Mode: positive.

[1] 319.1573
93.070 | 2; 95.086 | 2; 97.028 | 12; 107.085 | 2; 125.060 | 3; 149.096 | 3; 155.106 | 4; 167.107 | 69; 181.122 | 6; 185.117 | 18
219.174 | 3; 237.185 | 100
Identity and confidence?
Main product ions: 237.185 C15H25O2+, 185.117 C10H17O3+, 167.107 C10H15O2+, 97.028 C5H5O2+. Tentative composition C15H27O5S+. Estimated probability 0.50. It comes off at 4.1 min.

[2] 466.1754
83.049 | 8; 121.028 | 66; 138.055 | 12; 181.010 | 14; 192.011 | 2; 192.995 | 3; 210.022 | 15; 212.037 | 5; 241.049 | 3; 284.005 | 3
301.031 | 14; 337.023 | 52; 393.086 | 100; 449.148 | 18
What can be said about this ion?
Losses from the precursor: NH3 to 449.148. By mass alone: 138.055 C7H8NO2+, 83.049 C5H7O+. It comes off at 4.1 min.

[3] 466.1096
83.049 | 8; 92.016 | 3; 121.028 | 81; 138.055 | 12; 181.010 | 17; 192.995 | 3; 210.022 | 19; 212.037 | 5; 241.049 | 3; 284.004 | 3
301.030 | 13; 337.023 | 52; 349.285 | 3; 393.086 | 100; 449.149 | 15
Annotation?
By mass alone: 138.055 C7H8NO2+, 83.049 C5H7O+. It comes off at 4.2 min.

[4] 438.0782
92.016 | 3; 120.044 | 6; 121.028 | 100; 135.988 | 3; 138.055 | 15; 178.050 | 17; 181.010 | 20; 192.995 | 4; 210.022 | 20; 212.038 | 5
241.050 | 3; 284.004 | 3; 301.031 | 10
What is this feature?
Ranked ion formulas (unconfirmed): C18H20N3O6S2+ 0.63. If right, neutral C18H19N3O6S2, [M+H]+. By mass alone: 138.055 C7H8NO2+. It comes off at 4.2 min.

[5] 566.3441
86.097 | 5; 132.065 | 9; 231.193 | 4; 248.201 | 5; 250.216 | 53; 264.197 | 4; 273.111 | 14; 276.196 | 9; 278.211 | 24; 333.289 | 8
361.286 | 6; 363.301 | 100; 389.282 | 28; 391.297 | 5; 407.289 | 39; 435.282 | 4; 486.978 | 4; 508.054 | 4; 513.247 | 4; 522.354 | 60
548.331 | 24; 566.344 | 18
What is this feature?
Ranked ion formulas (unconfirmed): C29H48N3O8+ 0.73. If right, neutral C29H47N3O8, [M+H]+. Losses from the precursor: CO2 to 522.354. By mass alone: 132.065 C5H10NO3+. It comes off at 4.2 min.

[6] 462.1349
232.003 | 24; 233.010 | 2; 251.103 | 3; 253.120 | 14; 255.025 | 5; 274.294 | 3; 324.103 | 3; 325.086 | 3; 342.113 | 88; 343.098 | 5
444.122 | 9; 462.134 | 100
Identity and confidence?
Ranked ion formulas (unconfirmed): C24H25NNaO5S+ 0.18; C20H29ClNO7S+ 0.09. It comes off at 4.2 min.

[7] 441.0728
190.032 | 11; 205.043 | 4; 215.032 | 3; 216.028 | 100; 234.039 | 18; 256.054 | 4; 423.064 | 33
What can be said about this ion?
Ranked ion formulas (unconfirmed): C19H18N2NaO7S+ 0.49. It comes off at 4.3 min.

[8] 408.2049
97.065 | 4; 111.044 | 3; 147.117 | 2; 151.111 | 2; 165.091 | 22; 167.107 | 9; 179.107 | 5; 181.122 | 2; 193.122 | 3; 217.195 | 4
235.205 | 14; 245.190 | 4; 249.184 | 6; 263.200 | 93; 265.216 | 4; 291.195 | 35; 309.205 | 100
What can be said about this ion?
Ranked ion formulas (unconfirmed): C20H31N3O4P+ 0.21; C21H31ClN3O3+ 0.17. It comes off at 4.3 min.

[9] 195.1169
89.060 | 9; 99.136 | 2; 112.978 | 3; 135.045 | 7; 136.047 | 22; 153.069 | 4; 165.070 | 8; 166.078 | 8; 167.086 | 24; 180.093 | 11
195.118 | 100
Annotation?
Tentative composition C15H15+. Possibly formed in the source. Estimated probability 0.88. It comes off at 4.3 min.

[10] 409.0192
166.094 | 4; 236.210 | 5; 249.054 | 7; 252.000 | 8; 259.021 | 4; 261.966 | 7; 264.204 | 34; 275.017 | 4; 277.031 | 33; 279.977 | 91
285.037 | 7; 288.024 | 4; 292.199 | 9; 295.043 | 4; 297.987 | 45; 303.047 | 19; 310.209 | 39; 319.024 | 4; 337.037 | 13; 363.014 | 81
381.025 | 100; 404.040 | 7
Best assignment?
Losses from the precursor: CO to 381.025, CH2O2 to 363.014, C5H7NO3 to 279.977. It comes off at 4.3 min.

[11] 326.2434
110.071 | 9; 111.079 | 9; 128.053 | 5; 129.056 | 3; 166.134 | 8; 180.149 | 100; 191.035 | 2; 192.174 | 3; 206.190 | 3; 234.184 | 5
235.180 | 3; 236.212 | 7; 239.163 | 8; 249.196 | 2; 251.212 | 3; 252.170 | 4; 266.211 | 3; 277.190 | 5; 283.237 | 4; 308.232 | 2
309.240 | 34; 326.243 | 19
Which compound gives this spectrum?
Ion C17H32N3O3+, likely [M+H]+ of C17H31N3O3; structure open. Estimated probability 0.75. It comes off at 4.4 min.

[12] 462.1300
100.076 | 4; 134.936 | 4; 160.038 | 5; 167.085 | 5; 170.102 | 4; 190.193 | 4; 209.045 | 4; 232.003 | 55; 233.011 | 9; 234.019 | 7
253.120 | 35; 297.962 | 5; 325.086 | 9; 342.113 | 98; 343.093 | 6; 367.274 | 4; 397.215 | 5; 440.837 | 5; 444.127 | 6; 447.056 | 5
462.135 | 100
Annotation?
Ranked ion formulas (unconfirmed): C19H25N3NaO7S+ 0.13. It comes off at 4.4 min.

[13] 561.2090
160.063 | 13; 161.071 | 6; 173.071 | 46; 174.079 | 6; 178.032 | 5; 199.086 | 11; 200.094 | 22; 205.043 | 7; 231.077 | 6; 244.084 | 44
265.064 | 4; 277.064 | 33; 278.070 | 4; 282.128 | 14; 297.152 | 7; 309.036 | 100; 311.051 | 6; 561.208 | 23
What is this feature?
Ranked ion formulas (unconfirmed): C28H37N2O6S2+ 0.22. It comes off at 4.5 min.

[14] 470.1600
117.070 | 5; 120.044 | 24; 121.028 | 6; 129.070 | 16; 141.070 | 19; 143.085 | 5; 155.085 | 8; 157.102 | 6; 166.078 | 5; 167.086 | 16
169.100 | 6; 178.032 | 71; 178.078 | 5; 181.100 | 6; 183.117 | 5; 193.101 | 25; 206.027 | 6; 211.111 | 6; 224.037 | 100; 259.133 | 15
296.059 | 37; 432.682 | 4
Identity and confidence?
Ranked ion formulas (unconfirmed): C20H28N3O8S+ 0.12. By mass alone: 169.100 C13H13+, 157.102 C12H13+, 155.085 C12H11+, 143.085 C11H11+, 141.070 C11H9+, 129.070 C10H9+, 117.070 C9H9+. It comes off at 4.5 min.

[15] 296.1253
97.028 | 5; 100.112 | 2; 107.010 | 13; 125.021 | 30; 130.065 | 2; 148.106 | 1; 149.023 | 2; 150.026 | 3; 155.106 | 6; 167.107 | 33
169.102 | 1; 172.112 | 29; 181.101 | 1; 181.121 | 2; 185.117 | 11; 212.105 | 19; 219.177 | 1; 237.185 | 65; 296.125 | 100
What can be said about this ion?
Ion C16H19NNaO3+, likely [M+Na]+ of C16H19NO3; structure open. Another ion of the same compound would help confirm this. Estimated probability 0.88. It comes off at 4.5 min.

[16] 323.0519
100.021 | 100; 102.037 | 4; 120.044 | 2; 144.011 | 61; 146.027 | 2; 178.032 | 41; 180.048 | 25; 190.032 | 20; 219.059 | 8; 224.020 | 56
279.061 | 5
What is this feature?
Ion C14H15N2O3S2+, likely [M+H]+ of C14H14N2O3S2; structure open. Estimated probability 0.82. It comes off at 4.5 min.
Ranked candidates for C14H14N2O3S2 [M+H]+: Cc1ncsc1C(=O)Nc1sc2c(c1C(=O)O)CCCC2: 0.13; not listed: 0.87

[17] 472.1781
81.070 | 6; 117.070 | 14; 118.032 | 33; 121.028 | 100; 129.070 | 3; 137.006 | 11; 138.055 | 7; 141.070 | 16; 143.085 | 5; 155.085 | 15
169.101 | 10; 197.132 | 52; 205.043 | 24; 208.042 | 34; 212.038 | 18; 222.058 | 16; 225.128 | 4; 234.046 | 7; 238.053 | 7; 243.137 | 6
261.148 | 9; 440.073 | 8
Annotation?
Ranked ion formulas (unconfirmed): C25H30NO6S+ 0.24. By mass alone: 169.101 C13H13+, 155.085 C12H11+, 143.085 C11H11+, 141.070 C11H9+, 138.055 C7H8NO2+, 117.070 C9H9+, 81.070 C6H9+. It comes off at 4.6 min.

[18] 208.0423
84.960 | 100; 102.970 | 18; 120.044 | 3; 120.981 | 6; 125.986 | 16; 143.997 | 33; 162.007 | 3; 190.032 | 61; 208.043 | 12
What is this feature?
Composition C10H10NO2S+; not identified further. Some main peaks are unassigned, so the spectrum may be mixed. It comes off at 4.7 min.

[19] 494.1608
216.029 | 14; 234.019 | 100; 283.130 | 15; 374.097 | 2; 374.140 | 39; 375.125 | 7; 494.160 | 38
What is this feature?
Ranked ion formulas (unconfirmed): C25H29NNaO6S+ 0.34. It comes off at 4.8 min.

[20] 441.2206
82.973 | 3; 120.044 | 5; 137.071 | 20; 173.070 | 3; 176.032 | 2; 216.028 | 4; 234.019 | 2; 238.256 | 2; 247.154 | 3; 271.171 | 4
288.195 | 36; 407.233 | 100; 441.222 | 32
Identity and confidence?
Losses from the precursor: H2S to 407.233. By mass alone: 137.071 C7H9N2O+. It comes off at 4.8 min.

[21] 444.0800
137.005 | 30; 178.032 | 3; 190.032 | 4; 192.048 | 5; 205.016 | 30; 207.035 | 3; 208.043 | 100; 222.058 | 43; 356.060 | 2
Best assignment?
No confident match or formula. It comes off at 4.8 min.

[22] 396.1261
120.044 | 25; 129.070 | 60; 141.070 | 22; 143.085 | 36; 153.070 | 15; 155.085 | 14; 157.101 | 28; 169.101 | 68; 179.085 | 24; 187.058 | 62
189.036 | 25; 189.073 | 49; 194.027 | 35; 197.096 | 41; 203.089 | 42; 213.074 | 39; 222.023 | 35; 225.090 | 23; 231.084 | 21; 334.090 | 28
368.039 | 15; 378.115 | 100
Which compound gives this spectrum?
Ion C22H22NO4S+, likely [M+H]+ of C22H21NO4S; structure open. Estimated probability 0.82. It comes off at 4.9 min.

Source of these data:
Organism or sample type: Pseudomonas
Mass spectrometer: Q Exactive
This injection: fraction: 2
Title: Fractions Pseudomonas
